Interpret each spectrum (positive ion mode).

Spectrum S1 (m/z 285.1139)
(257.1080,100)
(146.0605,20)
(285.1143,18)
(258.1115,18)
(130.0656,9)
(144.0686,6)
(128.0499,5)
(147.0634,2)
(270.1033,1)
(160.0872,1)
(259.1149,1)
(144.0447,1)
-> Ion formula probably C18H13N4+. tR 580 s.

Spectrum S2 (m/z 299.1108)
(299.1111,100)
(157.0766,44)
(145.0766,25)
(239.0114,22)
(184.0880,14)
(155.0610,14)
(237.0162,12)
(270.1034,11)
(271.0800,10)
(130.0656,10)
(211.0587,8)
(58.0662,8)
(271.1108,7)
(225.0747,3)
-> Ion formula probably C12H20NaO7+. tR 582 s.

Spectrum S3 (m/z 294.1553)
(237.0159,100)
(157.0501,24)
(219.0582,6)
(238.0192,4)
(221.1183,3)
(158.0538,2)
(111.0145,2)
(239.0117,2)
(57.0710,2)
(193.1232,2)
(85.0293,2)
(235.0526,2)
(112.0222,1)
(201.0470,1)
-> The ion is C12H24NO7+. This scan alone may not settle the call. Some main peaks are unassigned, so the spectrum may be mixed. tR 581 s.

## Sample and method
Organism or sample type: Homo sapiens
MS platform: Q Exactive
Material: cultured cells
Time: 4 h
Treatment: Propionate
Study: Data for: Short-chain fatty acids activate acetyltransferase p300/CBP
